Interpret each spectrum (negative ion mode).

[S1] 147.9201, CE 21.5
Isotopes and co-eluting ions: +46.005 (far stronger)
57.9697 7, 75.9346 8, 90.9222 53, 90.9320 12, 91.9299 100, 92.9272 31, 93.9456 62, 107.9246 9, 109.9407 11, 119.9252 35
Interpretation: Likely inorganic or metal-containing ion. It comes off at 40.7 min.

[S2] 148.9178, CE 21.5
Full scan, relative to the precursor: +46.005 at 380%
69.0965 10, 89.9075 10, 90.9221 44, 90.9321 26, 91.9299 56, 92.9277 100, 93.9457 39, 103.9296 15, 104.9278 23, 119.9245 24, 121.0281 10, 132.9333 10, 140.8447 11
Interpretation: Likely inorganic or metal-containing ion. It comes off at 40.7 min.

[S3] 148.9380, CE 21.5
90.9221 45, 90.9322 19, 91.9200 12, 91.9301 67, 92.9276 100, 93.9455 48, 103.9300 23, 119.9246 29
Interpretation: Likely inorganic or metal-containing ion. The spectrum may be mixed. It comes off at 40.7 min.

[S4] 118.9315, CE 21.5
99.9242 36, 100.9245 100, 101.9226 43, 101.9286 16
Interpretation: Likely inorganic or metal-containing ion. The spectrum may be mixed. It comes off at 40.7 min.

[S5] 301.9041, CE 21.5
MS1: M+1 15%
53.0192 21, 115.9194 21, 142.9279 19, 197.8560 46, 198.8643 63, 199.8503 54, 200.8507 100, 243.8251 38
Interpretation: Likely inorganic or metal-containing ion. It comes off at 40.7 min.

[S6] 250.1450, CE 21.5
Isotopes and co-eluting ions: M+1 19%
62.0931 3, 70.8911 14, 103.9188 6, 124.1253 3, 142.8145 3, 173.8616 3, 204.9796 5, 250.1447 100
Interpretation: Likely inorganic or metal-containing ion. A better scan would help confirm this. It comes off at 40.8 min.

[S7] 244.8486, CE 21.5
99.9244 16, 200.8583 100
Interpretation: Likely inorganic or metal-containing ion. A better scan would help confirm this. It comes off at 40.8 min.

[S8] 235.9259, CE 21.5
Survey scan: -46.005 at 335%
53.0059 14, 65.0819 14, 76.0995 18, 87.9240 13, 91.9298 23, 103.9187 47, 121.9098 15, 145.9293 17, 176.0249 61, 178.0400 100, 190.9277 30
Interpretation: Likely inorganic or metal-containing ion. It comes off at 40.8 min.

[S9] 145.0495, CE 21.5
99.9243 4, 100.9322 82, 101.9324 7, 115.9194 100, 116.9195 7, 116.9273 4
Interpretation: Likely inorganic or metal-containing ion. The spectrum may be mixed. It comes off at 40.8 min.

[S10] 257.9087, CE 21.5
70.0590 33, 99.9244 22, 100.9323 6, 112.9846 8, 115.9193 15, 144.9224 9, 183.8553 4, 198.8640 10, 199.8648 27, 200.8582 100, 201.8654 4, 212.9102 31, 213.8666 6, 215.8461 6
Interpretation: Likely inorganic or metal-containing ion. It comes off at 40.8 min.

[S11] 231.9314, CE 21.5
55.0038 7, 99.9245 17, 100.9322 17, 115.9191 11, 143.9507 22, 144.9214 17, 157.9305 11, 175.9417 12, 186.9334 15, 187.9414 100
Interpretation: Likely inorganic or metal-containing ion. It comes off at 40.8 min.

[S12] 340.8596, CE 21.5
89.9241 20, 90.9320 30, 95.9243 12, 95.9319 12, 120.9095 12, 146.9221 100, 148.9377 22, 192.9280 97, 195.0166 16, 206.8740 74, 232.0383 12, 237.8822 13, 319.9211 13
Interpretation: Likely inorganic or metal-containing ion. It comes off at 40.8 min.

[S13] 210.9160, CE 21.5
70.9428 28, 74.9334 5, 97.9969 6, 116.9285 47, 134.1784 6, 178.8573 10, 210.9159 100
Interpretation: Likely inorganic or metal-containing ion. It comes off at 40.8 min.

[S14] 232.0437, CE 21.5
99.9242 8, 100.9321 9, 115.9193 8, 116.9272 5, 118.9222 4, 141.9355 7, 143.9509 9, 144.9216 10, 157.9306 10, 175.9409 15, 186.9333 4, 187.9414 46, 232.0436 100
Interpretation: Likely inorganic or metal-containing ion. The spectrum may be mixed. It comes off at 40.8 min.

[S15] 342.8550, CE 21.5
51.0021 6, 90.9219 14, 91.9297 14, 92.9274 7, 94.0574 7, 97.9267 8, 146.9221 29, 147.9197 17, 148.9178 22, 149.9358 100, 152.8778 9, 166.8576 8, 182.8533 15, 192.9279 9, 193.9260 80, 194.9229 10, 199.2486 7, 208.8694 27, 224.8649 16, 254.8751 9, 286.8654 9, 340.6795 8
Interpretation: Likely inorganic or metal-containing ion. It comes off at 40.8 min.

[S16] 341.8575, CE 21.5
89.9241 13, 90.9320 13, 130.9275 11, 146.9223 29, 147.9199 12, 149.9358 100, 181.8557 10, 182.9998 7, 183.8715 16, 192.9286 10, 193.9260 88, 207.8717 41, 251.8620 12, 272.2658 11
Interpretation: Likely inorganic or metal-containing ion. It comes off at 40.8 min.

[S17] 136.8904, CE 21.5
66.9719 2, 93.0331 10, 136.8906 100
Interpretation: Likely inorganic or metal-containing ion. A better scan would help confirm this. It comes off at 40.8 min.

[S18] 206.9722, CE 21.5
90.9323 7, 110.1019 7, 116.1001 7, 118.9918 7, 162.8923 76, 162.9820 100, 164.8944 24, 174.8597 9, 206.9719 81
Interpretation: Likely inorganic or metal-containing ion. It comes off at 40.8 min.

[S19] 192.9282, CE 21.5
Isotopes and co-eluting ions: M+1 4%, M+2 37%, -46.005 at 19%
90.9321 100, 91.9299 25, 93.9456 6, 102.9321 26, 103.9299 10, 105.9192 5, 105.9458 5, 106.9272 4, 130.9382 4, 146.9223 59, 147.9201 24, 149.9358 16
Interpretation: Likely inorganic or metal-containing ion. It comes off at 40.8 min.

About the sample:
Organism or sample type: Solanum lycopersicum
Mass spectrometer: Thermo Q Exactive Plus Orbitrap
Study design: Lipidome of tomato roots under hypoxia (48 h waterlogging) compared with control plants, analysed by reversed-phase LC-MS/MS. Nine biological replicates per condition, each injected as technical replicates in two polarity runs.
Method: C30 reversed phase, negative mode
Strain: Moneymaker
Extract: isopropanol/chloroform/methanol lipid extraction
Treatment: control (no waterlogging)
Material: roots
Project: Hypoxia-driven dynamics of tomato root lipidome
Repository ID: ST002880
